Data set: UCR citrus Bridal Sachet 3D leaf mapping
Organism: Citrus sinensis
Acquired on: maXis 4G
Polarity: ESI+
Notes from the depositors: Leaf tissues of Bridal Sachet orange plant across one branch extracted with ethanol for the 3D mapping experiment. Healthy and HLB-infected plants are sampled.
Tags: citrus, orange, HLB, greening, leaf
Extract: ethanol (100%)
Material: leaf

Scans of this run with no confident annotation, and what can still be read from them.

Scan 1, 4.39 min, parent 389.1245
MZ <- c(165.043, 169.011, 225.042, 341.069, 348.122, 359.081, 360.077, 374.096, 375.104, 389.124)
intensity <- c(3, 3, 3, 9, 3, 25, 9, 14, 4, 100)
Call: Ion formula probably C20H21O8+.

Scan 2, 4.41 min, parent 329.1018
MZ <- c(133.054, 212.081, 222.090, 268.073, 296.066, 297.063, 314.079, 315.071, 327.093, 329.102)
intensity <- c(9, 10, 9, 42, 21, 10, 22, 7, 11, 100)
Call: C18H17O6+; most likely C18H16O6 as [M+H]+. No structure assigned. (p = 0.85).
Candidates for C18H16O6 [M+H]+, with the chance of each: Alnustin, COc1cc2oc(-c3ccccc3)c(OC)c(=O)c2c(O)c1OC (11%) | COc1cc(OC)c2c(=O)c(O)c(-c3ccccc3)oc2c1OC (6%) | COc1cc(-c2cc(=O)c3c(O)c(O)c(OC)cc3o2)ccc1C (5%) | COc1cc(-c2cc(=O)oc3cc(O)ccc23)cc(OC)c1OC (4%) | 4-(4-hydroxyphenyl)-5,6,7-trimethoxychromen-2-one, COc1cc2oc(=O)cc(-c3ccc(O)cc3)c2c(OC)c1OC (4%) | none of these (70%)

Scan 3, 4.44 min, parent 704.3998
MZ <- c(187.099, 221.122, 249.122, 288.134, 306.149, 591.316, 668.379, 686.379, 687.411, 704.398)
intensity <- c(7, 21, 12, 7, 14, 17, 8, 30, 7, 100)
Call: C34H54N7O9+; most likely C34H53N7O9 as [M+H]+. No structure assigned. This scan alone may not settle the call. (p = 0.83).
Peaks: 249.122 C13H17N2O3+ | 288.134 C15H18N3O3+ | 668.379 C34H50N7O7+ | 686.379 C34H52N7O8+ | 704.398 precursor

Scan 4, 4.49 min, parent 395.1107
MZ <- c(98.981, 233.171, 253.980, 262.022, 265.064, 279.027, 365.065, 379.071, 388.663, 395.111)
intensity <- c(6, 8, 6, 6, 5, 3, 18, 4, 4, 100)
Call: Ion formula probably C20H20NaO7+. This scan alone may not settle the call.

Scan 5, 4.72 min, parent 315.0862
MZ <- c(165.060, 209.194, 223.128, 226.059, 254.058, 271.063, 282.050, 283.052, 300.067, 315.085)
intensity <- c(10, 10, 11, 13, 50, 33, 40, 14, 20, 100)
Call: C17H15O6+; most likely C17H14O6 as [M+H]+. No structure assigned.

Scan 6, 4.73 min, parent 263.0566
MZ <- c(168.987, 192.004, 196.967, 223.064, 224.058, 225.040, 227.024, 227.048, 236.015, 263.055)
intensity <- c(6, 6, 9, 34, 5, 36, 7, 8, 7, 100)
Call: Likely siloxane background ion. (p = 0.95)

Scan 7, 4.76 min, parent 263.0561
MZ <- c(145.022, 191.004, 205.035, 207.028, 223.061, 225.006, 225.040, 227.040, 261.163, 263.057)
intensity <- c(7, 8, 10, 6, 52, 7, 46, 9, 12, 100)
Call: Likely siloxane background ion. (p = 0.95)

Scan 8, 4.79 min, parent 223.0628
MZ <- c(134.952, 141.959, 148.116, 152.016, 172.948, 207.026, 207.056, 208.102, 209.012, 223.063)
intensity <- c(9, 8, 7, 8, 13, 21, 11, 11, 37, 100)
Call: Likely siloxane background ion. This scan alone may not settle the call. (p = 0.93)

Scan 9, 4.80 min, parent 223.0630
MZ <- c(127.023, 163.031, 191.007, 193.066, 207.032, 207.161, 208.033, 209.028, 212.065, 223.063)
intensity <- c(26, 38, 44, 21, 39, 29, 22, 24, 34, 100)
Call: Likely siloxane background ion. This scan alone may not settle the call. (p = 0.93)

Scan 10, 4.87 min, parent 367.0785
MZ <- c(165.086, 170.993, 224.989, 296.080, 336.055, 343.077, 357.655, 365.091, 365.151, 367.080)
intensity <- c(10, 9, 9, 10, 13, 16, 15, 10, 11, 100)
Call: Ion formula probably C18H16NaO7+. This scan alone may not settle the call.

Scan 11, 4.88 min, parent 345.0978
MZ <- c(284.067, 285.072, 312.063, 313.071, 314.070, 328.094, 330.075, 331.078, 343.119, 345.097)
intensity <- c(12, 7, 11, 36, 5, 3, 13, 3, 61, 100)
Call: Composition C18H17O7+; not identified further. Likely class: Flavonoids. (p = 1.00).
Peaks: 285.072 C16H13O5+ | 313.071 C17H13O6+ | 345.097 precursor

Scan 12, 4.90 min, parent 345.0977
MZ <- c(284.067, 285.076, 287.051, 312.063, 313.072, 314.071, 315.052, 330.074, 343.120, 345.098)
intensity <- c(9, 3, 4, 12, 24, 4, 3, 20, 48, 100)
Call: Composition C18H17O7+; not identified further. Likely class: Flavonoids. (p = 1.00).
Peaks: 285.076 C16H13O5+ | 287.051 C15H11O6+ | 313.072 C17H13O6+ | 345.098 precursor

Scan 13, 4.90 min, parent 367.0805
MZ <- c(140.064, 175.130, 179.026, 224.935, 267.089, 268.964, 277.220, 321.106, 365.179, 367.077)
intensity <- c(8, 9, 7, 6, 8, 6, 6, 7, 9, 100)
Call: Ion formula probably C18H16NaO7+. This scan alone may not settle the call.

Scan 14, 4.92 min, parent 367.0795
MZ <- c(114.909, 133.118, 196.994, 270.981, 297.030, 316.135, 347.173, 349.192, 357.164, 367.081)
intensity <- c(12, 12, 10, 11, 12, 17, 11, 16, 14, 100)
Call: Ion formula probably C18H16NaO7+. This scan alone may not settle the call. Much of the strong signal is not assigned to this ion.

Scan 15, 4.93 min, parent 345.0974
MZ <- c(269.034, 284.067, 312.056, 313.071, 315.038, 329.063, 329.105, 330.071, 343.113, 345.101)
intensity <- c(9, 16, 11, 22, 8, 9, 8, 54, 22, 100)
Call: Neutral losses: CH4O to 313.071. No confident formula. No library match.

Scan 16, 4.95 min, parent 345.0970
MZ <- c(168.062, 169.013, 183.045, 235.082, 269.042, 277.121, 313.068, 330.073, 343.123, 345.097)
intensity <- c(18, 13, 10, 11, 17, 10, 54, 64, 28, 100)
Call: C18H17O7+; most likely C18H16O7 as [M+H]+. No structure assigned. (p = 0.86).
Peaks: 169.013 C7H5O5+ | 183.045 C12H7O2+ | 269.042 C15H9O5+ | 313.068 C17H13O6+ | 345.097 precursor
Candidates, with the chance of each: Hirsutidin, COc1cc(O)c2cc(O)c(-c3cc(OC)c(O)c(OC)c3)[o+]c2c1 as [M]+ (10%) | COc1cc(-c2oc3cc(O)c(C)c(OC)c3c(=O)c2O)ccc1O as [M+H]+ (4%) | none of these (86%)

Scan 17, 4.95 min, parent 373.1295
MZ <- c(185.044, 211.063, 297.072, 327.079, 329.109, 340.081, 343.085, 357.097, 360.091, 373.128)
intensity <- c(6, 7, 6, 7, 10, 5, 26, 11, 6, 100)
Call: Ion formula probably C20H21O7+. This scan alone may not settle the call.

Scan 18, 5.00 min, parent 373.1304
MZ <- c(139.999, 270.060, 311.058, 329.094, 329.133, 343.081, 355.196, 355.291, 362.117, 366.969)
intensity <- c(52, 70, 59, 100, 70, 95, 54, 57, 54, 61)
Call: Composition C20H21O7+; not identified further. This scan alone may not settle the call. Much of the strong signal is not assigned to this ion.

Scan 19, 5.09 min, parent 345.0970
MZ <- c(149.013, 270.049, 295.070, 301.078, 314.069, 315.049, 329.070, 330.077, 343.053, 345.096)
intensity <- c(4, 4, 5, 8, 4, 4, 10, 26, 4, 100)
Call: C18H17O7+; most likely C18H16O7 as [M+H]+. No structure assigned.

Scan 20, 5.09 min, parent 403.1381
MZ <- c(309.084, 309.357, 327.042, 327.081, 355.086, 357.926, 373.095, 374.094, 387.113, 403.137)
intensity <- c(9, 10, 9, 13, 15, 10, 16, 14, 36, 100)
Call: C21H23O8+; most likely C21H22O8 as [M+H]+. No structure assigned.

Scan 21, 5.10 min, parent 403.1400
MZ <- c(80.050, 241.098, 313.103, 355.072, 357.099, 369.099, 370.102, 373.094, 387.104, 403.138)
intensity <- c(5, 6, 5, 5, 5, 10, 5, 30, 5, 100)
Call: [M+H]+ of C21H22O8; a weak lead is Nobiletin, COc1ccc(-c2cc(=O)c3c(OC)c(OC)c(OC)c(OC)c3o2)cc1OC or something close to it. This scan alone may not settle the call. (p = 0.51).
Peaks: 241.098 C19H13+ | 313.103 C18H17O5+ | 357.099 C19H17O7+ | 369.099 C20H17O7+ | 373.094 C19H17O8+ | 387.104 C20H19O8+ | 403.138 precursor
Candidates for C21H22O8 [M+H]+, with the chance of each: Nobiletin, COc1ccc(-c2cc(=O)c3c(OC)c(OC)c(OC)c(OC)c3o2)cc1OC (10%) | 2-(2,6-dimethoxyphenyl)-5,6,7,8-tetramethoxychromen-4-one, COc1cccc(OC)c1-c1cc(=O)c2c(OC)c(OC)c(OC)c(OC)c2o1 (8%) | none of these (82%)

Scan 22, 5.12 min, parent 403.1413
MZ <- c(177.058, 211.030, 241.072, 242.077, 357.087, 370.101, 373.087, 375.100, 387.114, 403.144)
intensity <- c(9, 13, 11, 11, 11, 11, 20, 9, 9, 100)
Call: No confident formula. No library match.

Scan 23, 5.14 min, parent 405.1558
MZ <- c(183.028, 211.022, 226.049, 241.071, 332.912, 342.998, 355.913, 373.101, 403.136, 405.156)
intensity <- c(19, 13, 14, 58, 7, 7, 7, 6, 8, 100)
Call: C21H25O8+; most likely C21H24O8 as [M+H]+. No structure assigned. This scan alone may not settle the call. (p = 0.89).
Peaks: 183.028 C8H7O5+ | 211.022 C9H7O6+ | 241.071 C11H13O6+ | 405.156 precursor
Candidates for C21H24O8 [M+H]+, with the chance of each: Citromitin, COc1ccc(C2CC(=O)c3c(OC)c(OC)c(OC)c(OC)c3O2)cc1OC (36%) | COc1c(C)cc(C2CC(=O)c3c(OC)c(OC)c(OC)c(OC)c3O2)cc1O (6%) | none of these (58%)

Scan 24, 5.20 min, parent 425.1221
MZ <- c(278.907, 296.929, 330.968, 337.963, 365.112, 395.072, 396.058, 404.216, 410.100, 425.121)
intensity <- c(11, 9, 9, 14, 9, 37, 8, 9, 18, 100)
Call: Composition C21H22NaO8+; not identified further. This scan alone may not settle the call.

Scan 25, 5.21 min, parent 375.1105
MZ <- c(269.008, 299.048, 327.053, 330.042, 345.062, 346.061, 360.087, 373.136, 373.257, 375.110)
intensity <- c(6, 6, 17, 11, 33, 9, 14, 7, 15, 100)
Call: C19H19O8+; most likely C19H18O8 as [M+H]+. No structure assigned.

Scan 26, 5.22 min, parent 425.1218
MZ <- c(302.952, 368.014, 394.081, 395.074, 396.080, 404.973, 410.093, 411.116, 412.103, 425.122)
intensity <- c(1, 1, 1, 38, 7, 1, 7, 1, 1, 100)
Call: C21H22NaO8+; most likely C21H22O8 as [M+Na]+. No structure assigned. Likely class: Flavonoids. This scan alone may not settle the call. (p = 0.80).
Peaks: 395.074 C19H16NaO8+ | 425.122 precursor

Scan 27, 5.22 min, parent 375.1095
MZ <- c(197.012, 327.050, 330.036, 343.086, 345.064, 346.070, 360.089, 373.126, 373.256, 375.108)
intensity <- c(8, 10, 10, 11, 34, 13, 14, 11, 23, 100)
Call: Composition C19H19O8+; not identified further. This scan alone may not settle the call.

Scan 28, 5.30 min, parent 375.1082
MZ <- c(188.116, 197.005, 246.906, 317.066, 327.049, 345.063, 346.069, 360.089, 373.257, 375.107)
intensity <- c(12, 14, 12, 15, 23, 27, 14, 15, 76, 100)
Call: C19H19O8+; most likely C19H18O8 as [M+H]+. No structure assigned.

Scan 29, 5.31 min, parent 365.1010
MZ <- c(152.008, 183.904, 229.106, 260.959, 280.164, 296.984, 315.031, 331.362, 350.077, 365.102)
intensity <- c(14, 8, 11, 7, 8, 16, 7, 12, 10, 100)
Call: Composition C19H18NaO6+; not identified further. This scan alone may not settle the call.

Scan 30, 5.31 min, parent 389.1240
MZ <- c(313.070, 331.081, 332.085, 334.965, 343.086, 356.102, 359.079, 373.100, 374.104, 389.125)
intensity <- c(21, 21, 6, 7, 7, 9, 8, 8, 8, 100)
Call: Composition C20H21O8+; not identified further. This scan alone may not settle the call.

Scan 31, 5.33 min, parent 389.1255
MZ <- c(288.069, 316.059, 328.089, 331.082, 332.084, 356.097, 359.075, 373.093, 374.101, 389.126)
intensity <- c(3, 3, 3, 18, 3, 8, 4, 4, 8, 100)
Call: [M+H]+ of C20H20O8; a weak lead is Artemetin, COc1ccc(-c2oc3cc(OC)c(OC)c(O)c3c(=O)c2OC)cc1OC or something close to it. (p = 0.56).
Peaks: 331.082 C17H15O7+ | 359.075 C18H15O8+ | 373.093 C19H17O8+ | 389.126 precursor

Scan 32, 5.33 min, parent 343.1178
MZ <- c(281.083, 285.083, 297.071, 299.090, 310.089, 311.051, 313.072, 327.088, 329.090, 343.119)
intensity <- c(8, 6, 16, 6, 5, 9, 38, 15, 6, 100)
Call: C19H19O6+; most likely C19H18O6 as [M+H]+. No structure assigned.

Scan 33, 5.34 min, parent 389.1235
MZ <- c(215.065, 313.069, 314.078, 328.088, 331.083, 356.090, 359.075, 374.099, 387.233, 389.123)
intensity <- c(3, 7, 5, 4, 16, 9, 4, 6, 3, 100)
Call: [M+H]+ of C20H20O8; a weak lead is Artemetin, COc1ccc(-c2oc3cc(OC)c(OC)c(O)c3c(=O)c2OC)cc1OC or something close to it. Likely class: Flavonoids. (p = 0.68).
Peaks: 313.069 C17H13O6+ | 331.083 C17H15O7+ | 359.075 C18H15O8+ | 389.123 precursor
Candidates for C20H20O8 [M+H]+, with the chance of each: Artemetin, COc1ccc(-c2oc3cc(OC)c(OC)c(O)c3c(=O)c2OC)cc1OC (26%) | Myricetin 3,7,3',4',5'-O-Methylether, COc1cc(O)c2c(=O)c(OC)c(-c3cc(OC)c(OC)c(OC)c3)oc2c1 (4%) | none of these (70%)

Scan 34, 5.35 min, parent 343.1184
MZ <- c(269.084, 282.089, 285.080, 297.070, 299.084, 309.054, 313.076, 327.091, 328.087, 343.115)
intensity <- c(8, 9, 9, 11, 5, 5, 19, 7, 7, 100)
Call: Ion formula probably C19H19O6+.
